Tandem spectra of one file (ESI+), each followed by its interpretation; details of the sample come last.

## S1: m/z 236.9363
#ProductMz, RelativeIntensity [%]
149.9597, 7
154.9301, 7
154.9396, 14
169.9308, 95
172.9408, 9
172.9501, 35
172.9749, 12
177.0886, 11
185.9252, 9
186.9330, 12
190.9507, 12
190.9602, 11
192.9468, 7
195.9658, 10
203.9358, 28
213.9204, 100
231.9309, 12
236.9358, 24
Likely inorganic or metal-containing ion. Confidence 0.80. RT 75 s.

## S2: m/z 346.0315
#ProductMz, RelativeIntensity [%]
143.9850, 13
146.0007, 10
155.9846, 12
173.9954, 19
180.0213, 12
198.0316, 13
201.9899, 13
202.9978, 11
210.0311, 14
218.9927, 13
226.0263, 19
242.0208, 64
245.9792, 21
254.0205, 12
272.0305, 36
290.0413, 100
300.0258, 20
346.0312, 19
Reads as iron adduct ion (FeC12H18O8+). Confidence 0.87. RT 76 s.

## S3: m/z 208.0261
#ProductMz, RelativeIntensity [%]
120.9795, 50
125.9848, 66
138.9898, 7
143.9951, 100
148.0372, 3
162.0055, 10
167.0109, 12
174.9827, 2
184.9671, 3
Reads as calcium adduct ion (CaC8H10NO3+). Confidence 0.80. RT 82 s.

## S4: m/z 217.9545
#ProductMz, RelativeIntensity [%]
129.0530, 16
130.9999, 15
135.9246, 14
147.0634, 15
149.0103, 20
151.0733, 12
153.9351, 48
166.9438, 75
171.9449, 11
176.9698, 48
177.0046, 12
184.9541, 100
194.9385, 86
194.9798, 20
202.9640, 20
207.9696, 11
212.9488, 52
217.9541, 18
Likely inorganic or metal-containing ion. Confidence 0.80. RT 91 s.

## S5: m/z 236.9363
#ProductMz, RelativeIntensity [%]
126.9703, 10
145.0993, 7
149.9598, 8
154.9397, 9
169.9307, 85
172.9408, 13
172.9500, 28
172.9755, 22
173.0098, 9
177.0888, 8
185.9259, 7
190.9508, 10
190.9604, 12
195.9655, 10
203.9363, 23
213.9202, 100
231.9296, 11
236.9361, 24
Likely inorganic or metal-containing ion. Confidence 0.80. RT 95 s.

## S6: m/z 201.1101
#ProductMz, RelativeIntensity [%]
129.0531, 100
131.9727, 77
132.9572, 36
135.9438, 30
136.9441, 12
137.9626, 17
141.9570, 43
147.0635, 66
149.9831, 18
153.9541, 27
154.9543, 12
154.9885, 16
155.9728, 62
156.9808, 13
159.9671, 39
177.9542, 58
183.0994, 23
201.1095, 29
Likely formula C10H16O4 ([M+H]+, ion C10H17O4+). Some main peaks are unassigned, so the spectrum may be mixed. RT 97 s.

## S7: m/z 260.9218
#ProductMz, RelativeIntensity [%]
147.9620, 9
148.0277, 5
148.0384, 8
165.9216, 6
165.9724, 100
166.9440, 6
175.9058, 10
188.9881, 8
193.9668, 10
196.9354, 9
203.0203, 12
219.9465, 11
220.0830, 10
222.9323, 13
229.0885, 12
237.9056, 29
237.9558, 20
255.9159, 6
Likely inorganic or metal-containing ion. Confidence 0.80. RT 102 s.

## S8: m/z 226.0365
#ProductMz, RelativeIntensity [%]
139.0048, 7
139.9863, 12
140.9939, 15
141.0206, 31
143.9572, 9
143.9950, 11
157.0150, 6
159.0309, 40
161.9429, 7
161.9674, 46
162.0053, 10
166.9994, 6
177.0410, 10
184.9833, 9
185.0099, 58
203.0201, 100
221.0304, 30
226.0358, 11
Reads as calcium adduct ion (CaC8H12NO4+). Confidence 0.88. RT 106 s.

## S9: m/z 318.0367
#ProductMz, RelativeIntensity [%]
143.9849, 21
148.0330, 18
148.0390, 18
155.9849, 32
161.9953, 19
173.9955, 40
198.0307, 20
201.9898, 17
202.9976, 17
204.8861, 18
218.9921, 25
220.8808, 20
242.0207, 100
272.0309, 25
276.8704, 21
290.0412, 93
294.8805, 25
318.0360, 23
Reads as iron adduct ion (FeC11H18O7+). Confidence 0.90. RT 108 s.

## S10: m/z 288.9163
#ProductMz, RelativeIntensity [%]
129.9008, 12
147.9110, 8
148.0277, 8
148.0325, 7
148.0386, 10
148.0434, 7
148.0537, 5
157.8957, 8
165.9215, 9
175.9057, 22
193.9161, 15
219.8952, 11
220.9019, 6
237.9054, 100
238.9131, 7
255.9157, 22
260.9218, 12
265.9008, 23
Likely inorganic or metal-containing ion. Confidence 0.80. RT 109 s.

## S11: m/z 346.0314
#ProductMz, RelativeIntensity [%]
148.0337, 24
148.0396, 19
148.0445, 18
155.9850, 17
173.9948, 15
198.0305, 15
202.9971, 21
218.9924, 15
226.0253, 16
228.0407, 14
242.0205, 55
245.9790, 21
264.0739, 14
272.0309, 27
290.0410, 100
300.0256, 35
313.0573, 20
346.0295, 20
Reads as iron adduct ion (FeC12H18O8+). Confidence 0.87. RT 111 s.

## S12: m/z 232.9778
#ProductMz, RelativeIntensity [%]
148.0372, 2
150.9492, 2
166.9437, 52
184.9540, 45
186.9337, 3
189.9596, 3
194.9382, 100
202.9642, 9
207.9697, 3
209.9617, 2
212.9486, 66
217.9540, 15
Likely inorganic or metal-containing ion. Confidence 0.80. RT 112 s.

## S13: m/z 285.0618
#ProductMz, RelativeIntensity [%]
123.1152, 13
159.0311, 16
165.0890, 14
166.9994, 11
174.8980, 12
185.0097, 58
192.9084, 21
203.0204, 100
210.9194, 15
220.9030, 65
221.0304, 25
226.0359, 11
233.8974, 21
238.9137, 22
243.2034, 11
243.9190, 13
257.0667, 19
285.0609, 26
Mass differences fit CO to 257.0667. RT 113 s.

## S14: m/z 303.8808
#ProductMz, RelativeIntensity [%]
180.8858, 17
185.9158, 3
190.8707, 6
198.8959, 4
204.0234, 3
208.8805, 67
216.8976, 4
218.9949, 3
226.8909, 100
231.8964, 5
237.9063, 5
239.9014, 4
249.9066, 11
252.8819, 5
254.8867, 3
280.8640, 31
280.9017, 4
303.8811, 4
Likely inorganic or metal-containing ion. Confidence 0.80. RT 117 s.

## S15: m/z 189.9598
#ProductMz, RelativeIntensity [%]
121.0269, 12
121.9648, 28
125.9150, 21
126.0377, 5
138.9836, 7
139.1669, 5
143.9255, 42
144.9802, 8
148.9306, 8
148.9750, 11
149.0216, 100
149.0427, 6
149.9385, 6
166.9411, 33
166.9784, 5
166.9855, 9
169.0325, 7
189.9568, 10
Likely inorganic or metal-containing ion. Confidence 0.80. RT 122 s.

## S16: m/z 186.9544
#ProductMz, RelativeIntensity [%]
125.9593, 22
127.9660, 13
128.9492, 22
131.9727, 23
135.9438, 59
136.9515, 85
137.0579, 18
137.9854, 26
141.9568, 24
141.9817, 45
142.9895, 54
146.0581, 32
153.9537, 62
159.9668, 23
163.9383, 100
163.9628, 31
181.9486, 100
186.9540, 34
Likely inorganic or metal-containing ion. Confidence 0.80. RT 126 s.

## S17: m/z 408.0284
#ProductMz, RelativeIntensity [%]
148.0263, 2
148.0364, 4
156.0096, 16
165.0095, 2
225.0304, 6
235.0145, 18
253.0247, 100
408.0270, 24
Likely formula C16H13N3O6S2 ([M+H]+, ion C16H14N3O6S2+). Confidence 0.85. RT 131 s.
Peaks:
  408.0270: C16H14N3O6S2+ precursor
  253.0247: C10H9N2O4S+ (C6H5NO2S lost)
  235.0145: C10H7N2O3S+ (C6H7NO3S lost)
  225.0304: C9H9N2O3S+ (C7H5NO3S lost)
  156.0096: C6H6NO2S+

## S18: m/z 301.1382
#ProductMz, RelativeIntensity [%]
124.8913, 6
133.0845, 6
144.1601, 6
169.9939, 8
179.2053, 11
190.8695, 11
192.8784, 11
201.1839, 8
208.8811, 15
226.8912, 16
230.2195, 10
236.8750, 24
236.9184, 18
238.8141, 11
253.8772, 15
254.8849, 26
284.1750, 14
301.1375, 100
No confident match or formula. RT 138 s.

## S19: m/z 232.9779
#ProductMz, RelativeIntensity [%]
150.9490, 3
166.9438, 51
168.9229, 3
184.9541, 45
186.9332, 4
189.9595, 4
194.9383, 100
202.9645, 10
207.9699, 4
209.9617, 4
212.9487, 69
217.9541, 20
Likely inorganic or metal-containing ion. Confidence 0.80. RT 139 s.

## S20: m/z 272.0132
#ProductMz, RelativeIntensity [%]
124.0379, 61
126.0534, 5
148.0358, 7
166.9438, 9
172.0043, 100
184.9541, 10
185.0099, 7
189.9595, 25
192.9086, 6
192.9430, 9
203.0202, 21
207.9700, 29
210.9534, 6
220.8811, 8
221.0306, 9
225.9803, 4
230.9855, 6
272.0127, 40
Ion formula probably C9H10N3O3S2+. Confidence 0.55. RT 141 s.
Peaks:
  272.0127: C9H10N3O3S2+ precursor
  172.0043: C6H6NO3S+ (C3H4N2S lost)
  126.0534: C6H8NO2+ (C3H2N2OS2 lost)
  124.0379: C6H6NO2+ (C3H4N2OS2 lost)

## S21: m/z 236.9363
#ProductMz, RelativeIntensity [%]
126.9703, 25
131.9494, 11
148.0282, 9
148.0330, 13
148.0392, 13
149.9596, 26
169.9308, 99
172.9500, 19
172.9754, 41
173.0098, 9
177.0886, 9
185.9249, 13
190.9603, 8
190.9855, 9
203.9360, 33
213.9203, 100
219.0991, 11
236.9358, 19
Likely inorganic or metal-containing ion. Confidence 0.80. RT 142 s.

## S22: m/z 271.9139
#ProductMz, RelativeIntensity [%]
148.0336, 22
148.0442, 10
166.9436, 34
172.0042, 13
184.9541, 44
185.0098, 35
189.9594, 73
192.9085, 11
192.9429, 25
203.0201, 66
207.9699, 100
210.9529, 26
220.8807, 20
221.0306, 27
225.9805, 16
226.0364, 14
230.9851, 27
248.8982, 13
Likely inorganic or metal-containing ion. Confidence 0.80. RT 146 s.

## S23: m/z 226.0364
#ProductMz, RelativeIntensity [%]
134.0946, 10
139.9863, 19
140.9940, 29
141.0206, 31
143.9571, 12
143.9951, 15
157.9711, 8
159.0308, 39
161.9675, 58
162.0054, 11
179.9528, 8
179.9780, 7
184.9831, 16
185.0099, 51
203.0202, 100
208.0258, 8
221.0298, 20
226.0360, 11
Reads as calcium adduct ion (CaC8H12NO4+). Confidence 0.88. RT 147 s.

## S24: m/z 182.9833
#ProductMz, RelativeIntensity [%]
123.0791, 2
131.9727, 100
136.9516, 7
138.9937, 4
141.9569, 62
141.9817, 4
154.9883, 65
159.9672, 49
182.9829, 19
Likely inorganic or metal-containing ion. Confidence 0.80. RT 148 s.

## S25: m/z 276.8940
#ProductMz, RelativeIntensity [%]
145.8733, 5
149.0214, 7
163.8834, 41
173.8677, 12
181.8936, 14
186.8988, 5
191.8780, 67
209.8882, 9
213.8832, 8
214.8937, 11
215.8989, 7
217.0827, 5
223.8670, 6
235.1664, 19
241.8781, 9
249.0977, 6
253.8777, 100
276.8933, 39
Likely inorganic or metal-containing ion. Confidence 0.80. RT 150 s.

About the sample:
Acquired on: Orbitrap Fusion
Preparation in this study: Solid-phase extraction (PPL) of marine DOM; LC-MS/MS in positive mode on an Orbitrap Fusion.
Run type: pooled QC
Method: positive mode MS2, Orbitrap Fusion
Project: DOM Interlab-LCMS 2021 - lab20
Tags: DOM, Inter-Lab study
Repository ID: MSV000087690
